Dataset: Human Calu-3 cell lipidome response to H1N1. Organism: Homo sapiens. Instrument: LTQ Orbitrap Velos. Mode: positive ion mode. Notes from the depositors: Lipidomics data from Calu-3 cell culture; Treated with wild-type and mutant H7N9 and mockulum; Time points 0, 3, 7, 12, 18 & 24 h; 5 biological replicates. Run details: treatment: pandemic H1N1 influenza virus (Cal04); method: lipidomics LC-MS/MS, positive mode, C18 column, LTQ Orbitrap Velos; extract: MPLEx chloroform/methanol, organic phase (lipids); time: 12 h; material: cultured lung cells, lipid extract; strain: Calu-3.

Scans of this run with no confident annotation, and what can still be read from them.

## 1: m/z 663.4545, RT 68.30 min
439.203	14.0 (C26H32O4P+)
495.266	100.0 (C30H40O4P+ (C12H24 lost))
551.328	70.3 (C34H48O4P+ (C8H16 lost))
607.391	18.2 (C38H56O4P+ (C4H8 lost))
Result: [M+H]+ of C42H63O4P, probably Tris(2,4-di-tert-butylphenyl)phosphate, CC(C)(C)c1ccc(OP(=O)(Oc2ccc(C(C)(C)C)cc2C(C)(C)C)Oc2ccc(C(C)(C)C)cc2C(C)(C)C)c(C(C)(C)C)c1. Class: Organic phosphoric acids and derivatives.
Candidates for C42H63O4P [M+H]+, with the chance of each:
  Tris(2,4-di-tert-butylphenyl)phosphate, CC(C)(C)c1ccc(OP(=O)(Oc2ccc(C(C)(C)C)cc2C(C)(C)C)Oc2ccc(C(C)(C)C)cc2C(C)(C)C)c(C(C)(C)C)c1 (0.80)
  tris(3,5-ditert-butylphenyl) phosphate, CC(C)(C)c1cc(OP(=O)(Oc2cc(C(C)(C)C)cc(C(C)(C)C)c2)Oc2cc(C(C)(C)C)cc(C(C)(C)C)c2)cc(C(C)(C)C)c1 (0.04)
  other (0.16)

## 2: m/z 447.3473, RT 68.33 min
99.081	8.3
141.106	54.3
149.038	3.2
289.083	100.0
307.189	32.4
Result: Ion formula probably C28H47O4+. Much of the strong signal is not assigned to this ion.

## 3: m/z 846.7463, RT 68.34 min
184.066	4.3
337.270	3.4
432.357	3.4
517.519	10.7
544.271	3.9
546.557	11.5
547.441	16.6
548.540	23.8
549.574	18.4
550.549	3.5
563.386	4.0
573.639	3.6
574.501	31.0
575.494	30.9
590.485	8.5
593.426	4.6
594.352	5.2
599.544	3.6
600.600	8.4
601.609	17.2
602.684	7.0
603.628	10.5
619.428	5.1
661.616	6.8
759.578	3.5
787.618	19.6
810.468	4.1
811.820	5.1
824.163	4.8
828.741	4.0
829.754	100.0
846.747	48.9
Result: Ion formula probably C53H98NO6+. What was isolated is the M+2 isotope of that ion.

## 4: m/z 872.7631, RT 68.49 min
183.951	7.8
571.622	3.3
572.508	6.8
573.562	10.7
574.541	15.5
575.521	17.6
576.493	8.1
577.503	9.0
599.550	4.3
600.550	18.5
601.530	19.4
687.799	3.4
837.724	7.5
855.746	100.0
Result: Ion formula probably C55H100NO6+. What was isolated is the M+2 isotope of that ion.

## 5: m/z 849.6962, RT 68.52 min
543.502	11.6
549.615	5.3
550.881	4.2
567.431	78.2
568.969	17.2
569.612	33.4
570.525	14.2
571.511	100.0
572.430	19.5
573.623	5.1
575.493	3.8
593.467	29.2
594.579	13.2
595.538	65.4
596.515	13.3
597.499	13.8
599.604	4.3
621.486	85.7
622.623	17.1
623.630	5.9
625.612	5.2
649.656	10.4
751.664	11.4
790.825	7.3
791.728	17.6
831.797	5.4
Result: Ion formula probably C55H93O6+. A better scan would help confirm this.

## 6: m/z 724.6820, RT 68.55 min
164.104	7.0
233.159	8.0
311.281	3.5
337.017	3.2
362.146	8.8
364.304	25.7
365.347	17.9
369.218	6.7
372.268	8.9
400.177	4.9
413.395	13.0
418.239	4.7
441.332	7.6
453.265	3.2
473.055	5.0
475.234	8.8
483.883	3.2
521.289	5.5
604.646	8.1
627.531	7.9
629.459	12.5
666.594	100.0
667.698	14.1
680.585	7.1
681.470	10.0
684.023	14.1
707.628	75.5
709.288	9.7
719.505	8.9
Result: Ion formula probably C45H90NO5+. A better scan would help confirm this. Much of the strong signal is not assigned to this ion.

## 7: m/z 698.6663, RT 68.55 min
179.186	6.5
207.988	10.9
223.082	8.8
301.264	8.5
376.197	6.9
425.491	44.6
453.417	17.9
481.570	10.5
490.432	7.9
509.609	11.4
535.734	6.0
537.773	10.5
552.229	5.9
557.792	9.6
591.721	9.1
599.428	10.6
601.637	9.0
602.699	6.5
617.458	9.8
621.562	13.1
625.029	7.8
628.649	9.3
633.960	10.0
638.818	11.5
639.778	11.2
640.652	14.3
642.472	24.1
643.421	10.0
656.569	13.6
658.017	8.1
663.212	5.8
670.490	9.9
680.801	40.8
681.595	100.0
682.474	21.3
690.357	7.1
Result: Ion formula probably C43H88NO5+.

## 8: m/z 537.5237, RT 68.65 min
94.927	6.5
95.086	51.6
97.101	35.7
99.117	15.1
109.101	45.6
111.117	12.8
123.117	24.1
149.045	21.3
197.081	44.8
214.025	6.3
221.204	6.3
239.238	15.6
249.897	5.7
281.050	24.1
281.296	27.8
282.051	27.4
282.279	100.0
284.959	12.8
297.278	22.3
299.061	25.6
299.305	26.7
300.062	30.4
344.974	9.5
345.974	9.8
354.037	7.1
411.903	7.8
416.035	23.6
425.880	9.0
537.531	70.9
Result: By mass alone: 123.117 C9H15+, 111.117 C8H15+, 109.101 C8H13+, 99.117 C7H15+, 97.101 C7H13+, 95.086 C7H11+.
